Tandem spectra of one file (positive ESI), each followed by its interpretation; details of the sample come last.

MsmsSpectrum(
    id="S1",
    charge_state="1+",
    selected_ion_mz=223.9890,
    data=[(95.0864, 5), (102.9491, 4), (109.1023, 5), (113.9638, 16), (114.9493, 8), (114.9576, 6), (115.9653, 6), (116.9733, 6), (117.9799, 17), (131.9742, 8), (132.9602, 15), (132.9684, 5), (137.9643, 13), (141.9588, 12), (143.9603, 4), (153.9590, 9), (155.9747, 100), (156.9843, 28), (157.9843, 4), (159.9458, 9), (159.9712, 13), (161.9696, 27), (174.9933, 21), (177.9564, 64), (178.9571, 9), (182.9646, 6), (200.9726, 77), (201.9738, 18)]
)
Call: Reads as inorganic or metal-containing ion. Confidence 0.80. Elutes at 329 s.

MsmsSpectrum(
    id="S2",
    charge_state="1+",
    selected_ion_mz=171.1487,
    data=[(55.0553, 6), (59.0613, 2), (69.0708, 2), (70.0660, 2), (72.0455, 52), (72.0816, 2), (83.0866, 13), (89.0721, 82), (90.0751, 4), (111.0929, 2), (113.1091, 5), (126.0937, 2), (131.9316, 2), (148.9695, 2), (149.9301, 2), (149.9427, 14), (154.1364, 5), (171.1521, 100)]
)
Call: Tentative formulas, best first: C9H19N2O+, score 0.83. The first would be C9H18N2O as [M+H]+. If C9H19N2O+: fragments: 89.0721 C3H9N2O+, 83.0866 C6H11+, 72.0455 C3H6NO+, 55.0553 C4H7+. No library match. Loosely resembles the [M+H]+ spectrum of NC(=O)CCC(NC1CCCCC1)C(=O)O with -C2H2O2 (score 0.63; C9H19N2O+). Elutes at 328 s.

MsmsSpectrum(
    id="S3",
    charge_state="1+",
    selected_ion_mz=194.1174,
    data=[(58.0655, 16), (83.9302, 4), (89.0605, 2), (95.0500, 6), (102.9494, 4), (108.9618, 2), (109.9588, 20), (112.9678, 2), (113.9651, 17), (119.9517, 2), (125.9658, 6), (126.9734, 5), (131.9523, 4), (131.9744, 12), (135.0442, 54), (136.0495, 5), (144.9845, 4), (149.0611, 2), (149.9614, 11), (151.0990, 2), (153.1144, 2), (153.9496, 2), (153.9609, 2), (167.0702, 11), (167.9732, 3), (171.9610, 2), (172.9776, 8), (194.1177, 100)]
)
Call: The ion is C11H16NO2+. Elutes at 324 s.

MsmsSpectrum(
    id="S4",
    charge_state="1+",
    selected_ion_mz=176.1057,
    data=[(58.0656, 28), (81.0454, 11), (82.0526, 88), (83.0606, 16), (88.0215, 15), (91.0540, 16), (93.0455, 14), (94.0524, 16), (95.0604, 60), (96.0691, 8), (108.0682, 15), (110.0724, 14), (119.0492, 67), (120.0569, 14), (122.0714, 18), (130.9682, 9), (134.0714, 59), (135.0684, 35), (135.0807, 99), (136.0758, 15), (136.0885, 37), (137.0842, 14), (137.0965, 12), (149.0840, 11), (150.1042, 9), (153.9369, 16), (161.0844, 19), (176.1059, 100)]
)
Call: Tentative composition C11H14NO+. This spectrum alone may not be enough to confirm it. Confidence 0.57. Elutes at 343 s.
Peak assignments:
  176.1059 C11H14NO+ precursor
  161.0844 C10H11NO+•
  149.0840 C9H11NO+•
  137.0965 C9H13O+ (loss of C2HN)
  137.0842 C8H11NO+•
  136.0885 C9H12O+•
  136.0758 C8H10NO+ (loss of C3H4)
  135.0807 C9H11O+ (loss of C2H3N)
  135.0684 C8H9NO+•
  120.0569 C8H8O+•
  119.0492 C8H7O+ (loss of C3H7N)
  91.0540 C7H7+ (loss of C4H7NO)
  58.0656 C3H8N+ (loss of C8H6O)

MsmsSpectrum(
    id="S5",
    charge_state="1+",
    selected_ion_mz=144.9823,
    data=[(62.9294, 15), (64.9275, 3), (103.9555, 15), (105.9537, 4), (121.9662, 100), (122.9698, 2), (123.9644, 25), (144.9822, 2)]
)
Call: Reads as inorganic or metal-containing ion. Confidence 0.80. Elutes at 347 s.

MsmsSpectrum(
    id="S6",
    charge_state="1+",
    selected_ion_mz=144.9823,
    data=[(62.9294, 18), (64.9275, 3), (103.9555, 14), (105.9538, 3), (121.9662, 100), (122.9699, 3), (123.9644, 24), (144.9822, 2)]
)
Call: Reads as inorganic or metal-containing ion. Confidence 0.80. Elutes at 337 s.

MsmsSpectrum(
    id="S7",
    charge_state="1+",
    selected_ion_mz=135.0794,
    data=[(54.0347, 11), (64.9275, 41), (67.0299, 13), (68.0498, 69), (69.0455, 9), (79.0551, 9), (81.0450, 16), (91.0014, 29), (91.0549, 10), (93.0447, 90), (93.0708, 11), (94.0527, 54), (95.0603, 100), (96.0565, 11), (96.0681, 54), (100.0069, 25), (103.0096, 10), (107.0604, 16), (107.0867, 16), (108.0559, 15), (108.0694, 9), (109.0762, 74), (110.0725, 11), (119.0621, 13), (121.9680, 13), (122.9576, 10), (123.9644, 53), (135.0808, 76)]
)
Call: Tentative composition C9H11O+. May be an in-source fragment. Some main peaks are unassigned, so the spectrum may be mixed. Elutes at 343 s.

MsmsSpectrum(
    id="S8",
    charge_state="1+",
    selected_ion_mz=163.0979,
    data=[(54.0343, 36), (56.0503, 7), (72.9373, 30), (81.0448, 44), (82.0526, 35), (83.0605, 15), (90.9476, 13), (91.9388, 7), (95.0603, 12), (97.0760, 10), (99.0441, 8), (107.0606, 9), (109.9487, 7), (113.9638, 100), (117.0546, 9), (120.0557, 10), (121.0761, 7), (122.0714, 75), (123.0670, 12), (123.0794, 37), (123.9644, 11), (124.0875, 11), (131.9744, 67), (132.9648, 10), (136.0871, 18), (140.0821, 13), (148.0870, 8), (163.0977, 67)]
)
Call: The ion is C8H11N4+. Confidence 0.95. Elutes at 351 s.
Peak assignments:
  163.0977 C8H11N4+ precursor
  136.0871 C7H10N3+ (loss of HCN)
  124.0875 C6H10N3+ (loss of C2HN)
  123.0794 C6H9N3+•
  123.0670 C5H7N4+ (loss of C3H4)
  122.0714 C6H8N3+ (loss of C2H3N)
  121.0761 C7H9N2+ (loss of CH2N2)
  120.0557 C6H6N3+ (loss of C2H5N)
  107.0606 C6H7N2+ (loss of C2H4N2)
  97.0760 C5H9N2+ (loss of C3H2N2)
  95.0603 C5H7N2+ (loss of C3H4N2)
  83.0605 C4H7N2+ (loss of C4H4N2)
  81.0448 C4H5N2+ (loss of C4H6N2)
  56.0503 C3H6N+ (loss of C5H5N3)
  54.0343 C3H4N+ (loss of C5H7N3)

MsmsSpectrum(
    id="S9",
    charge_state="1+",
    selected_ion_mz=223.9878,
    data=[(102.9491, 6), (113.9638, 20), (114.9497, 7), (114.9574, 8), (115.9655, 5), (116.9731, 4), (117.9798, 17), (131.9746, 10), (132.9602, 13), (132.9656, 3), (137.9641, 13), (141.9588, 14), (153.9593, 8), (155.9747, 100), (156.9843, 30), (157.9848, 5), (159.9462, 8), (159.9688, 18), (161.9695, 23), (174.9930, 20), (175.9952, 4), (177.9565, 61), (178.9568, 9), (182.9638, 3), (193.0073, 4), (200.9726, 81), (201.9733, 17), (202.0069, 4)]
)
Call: Reads as inorganic or metal-containing ion. Confidence 0.80. Elutes at 339 s.

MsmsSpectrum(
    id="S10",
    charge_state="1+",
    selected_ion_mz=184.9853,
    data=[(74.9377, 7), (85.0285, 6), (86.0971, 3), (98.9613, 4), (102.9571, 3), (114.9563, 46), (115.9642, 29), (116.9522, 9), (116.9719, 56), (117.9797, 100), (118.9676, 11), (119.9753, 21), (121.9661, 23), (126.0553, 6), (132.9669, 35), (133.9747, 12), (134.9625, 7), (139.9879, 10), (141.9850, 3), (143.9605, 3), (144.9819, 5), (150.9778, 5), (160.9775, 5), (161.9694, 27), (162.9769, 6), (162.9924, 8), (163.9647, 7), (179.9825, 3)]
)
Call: Reads as inorganic or metal-containing ion. Confidence 0.80. Elutes at 321 s.

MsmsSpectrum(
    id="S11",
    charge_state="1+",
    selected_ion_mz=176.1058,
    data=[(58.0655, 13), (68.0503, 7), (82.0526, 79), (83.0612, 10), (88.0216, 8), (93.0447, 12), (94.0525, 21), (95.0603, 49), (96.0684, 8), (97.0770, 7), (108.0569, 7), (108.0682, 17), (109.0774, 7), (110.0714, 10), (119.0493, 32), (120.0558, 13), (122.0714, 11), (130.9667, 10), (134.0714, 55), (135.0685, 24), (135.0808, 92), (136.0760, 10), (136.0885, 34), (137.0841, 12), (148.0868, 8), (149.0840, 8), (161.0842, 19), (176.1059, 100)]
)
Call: Tentative composition C11H14NO+. This spectrum alone may not be enough to confirm it. Elutes at 354 s.

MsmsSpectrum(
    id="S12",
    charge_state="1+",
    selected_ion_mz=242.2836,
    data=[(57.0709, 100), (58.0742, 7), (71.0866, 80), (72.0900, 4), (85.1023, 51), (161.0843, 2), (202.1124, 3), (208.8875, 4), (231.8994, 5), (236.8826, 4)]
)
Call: Tentative formulas, best first: C16H36N+, score 0.84. If C16H36N+: peaks explained: 85.1023 C6H13+, 71.0866 C5H11+, 57.0709 C4H9+. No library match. Elutes at 352 s.

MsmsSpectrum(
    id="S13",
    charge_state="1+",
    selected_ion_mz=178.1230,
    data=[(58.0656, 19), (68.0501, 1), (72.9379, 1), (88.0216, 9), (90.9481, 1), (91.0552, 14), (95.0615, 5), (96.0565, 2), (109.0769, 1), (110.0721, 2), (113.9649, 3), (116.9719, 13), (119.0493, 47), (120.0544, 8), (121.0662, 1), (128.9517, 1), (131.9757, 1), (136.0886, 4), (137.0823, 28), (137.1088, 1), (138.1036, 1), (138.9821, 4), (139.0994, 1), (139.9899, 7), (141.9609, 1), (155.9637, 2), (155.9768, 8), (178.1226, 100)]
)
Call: Likely formula C11H16NO ([M]+, ion C11H16NO+). Confidence 0.74. Elutes at 330 s.
Structure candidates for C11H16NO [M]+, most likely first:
  (2-formylphenyl)methyl-trimethylazanium, C[N+](C)(C)Cc1ccccc1C=O, p=0.34
  trimethyl(phenacyl)azanium, C[N+](C)(C)CC(=O)c1ccccc1, p=0.18
  (3-formylphenyl)methyl-trimethylazanium, C[N+](C)(C)Cc1cccc(C=O)c1, p=0.16
  (4-formylphenyl)methyl-trimethylazanium, C[N+](C)(C)Cc1ccc(C=O)cc1, p=0.05
  something else, p=0.27
Peak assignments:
  178.1226 C11H16NO+ precursor
  119.0493 C8H7O+ (loss of C3H9N)
  91.0552 C7H7+ (loss of C4H9NO)
  58.0656 C3H8N+ (loss of C8H8O)

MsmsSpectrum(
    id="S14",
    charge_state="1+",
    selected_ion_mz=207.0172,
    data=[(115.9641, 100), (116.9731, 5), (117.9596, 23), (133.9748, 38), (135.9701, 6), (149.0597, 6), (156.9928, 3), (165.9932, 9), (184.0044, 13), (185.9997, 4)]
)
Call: Reads as inorganic or metal-containing ion. Confidence 0.80. Elutes at 326 s.

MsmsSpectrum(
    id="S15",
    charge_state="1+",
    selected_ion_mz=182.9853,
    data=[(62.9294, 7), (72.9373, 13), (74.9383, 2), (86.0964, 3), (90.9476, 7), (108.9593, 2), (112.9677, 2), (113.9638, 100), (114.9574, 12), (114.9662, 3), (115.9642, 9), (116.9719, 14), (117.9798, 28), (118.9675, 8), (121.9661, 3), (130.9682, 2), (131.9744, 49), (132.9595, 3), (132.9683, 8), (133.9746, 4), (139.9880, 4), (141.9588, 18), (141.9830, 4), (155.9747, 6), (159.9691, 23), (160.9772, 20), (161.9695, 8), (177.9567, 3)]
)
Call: Reads as inorganic or metal-containing ion. Confidence 0.80. Elutes at 345 s.

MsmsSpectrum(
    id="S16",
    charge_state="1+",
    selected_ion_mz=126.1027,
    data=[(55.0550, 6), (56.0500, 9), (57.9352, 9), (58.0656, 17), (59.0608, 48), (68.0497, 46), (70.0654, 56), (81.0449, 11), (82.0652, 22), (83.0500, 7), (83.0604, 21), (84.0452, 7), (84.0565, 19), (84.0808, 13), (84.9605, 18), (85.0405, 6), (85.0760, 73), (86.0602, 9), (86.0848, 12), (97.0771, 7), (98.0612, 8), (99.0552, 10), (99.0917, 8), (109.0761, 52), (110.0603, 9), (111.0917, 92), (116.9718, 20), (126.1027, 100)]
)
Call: The ion is C6H12N3+. Confidence 1.00. Elutes at 328 s.
Peak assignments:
  126.1027 C6H12N3+ precursor
  109.0761 C6H9N2+ (loss of NH3)
  99.0917 C5H11N2+ (loss of HCN)
  97.0771 C5H9N2+ (loss of CH3N)
  85.0760 C4H9N2+ (loss of C2H3N)
  84.0808 C5H10N+ (loss of CH2N2)
  84.0565 C3H6N3+ (loss of C3H6)
  83.0604 C4H7N2+ (loss of C2H5N)
  82.0652 C5H8N+ (loss of CH4N2)
  81.0449 C4H5N2+ (loss of C2H7N)
  70.0654 C4H8N+ (loss of C2H4N2)
  68.0497 C4H6N+ (loss of C2H6N2)
  59.0608 C2H7N2+ (loss of C4H5N)
  58.0656 C3H8N+ (loss of C3H4N2)
  56.0500 C3H6N+ (loss of C3H6N2)
  55.0550 C4H7+ (loss of C2H5N3)

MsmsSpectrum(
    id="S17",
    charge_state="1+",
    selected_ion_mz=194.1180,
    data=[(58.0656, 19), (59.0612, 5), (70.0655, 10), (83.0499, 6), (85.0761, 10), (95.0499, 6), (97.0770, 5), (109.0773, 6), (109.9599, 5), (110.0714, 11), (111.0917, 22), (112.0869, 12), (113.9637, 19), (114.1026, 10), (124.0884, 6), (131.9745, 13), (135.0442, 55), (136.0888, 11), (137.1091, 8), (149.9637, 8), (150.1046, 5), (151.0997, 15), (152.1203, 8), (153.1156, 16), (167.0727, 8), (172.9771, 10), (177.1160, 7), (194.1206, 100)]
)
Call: Neutral losses: C3H9N to 135.0442. Low-mass fragments fit 95.0499 C6H7O+, 85.0761 C4H9N2+, 83.0499 C5H7O+, 70.0655 C4H8N+, 59.0612 C2H7N2+, 58.0656 C3H8N+. Commonly read as 70.0655 (proline immonium), though other structures fit. No confident formula. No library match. Elutes at 349 s.

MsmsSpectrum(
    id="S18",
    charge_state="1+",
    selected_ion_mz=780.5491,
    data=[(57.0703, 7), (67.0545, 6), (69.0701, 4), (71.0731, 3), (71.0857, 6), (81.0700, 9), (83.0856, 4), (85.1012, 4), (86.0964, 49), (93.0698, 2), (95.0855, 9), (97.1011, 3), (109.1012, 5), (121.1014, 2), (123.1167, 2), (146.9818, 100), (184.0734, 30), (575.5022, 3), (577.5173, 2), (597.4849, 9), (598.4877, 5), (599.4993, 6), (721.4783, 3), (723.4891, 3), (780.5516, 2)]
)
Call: Likely formula C42H80NO8P ([M+Na]+, ion C42H80NNaO8P+). Likely class: Glycerophospholipids. Confidence 0.81. Elutes at 329 s.
Peak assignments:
  780.5516 C42H80NNaO8P+ precursor
  146.9818 C2H5NaO4P+
  109.1012 C8H13+
  95.0855 C7H11+
  86.0964 C5H12N+
  83.0856 C6H11+
  81.0700 C6H9+
  71.0857 C5H11+
  69.0701 C5H9+
  67.0545 C5H7+
  57.0703 C4H9+

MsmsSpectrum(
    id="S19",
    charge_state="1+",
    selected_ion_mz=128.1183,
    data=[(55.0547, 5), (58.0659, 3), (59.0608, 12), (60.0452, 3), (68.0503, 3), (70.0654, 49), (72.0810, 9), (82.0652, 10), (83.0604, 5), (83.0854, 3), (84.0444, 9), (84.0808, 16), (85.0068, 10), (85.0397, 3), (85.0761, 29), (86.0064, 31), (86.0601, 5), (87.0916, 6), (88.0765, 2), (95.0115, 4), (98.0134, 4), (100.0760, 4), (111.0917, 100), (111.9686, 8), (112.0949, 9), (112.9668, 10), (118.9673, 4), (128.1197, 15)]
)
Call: Likely formula C6H13N3 ([M+H]+, ion C6H14N3+). Confidence 0.80. Elutes at 321 s.
Peak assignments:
  128.1197 C6H14N3+ precursor
  111.0917 C6H11N2+ (loss of NH3)
  87.0916 C4H11N2+ (loss of C2H3N)
  85.0761 C4H9N2+ (loss of C2H5N)
  84.0808 C5H10N+ (loss of CH4N2)
  83.0604 C4H7N2+ (loss of C2H7N)
  82.0652 C5H8N+ (loss of CH6N2)
  72.0810 C4H10N+ (loss of C2H4N2)
  70.0654 C4H8N+ (loss of C2H6N2)
  59.0608 C2H7N2+ (loss of C4H7N)
  55.0547 C4H7+ (loss of C2H7N3)

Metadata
Source: Mus musculus
Instrument: Q-Exactive
Preparation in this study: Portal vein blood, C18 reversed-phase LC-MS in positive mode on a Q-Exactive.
Sample: treatment: air (control); material: portal vein blood; time: 4 weeks; method: C18 reversed-phase, positive mode, Q-Exactive; latitude and longitude as deposited: 32.84 N, 117.26 W; genotype: LDLR knockout; medium: high-fat diet
Title: Mouse Blood Metabolites
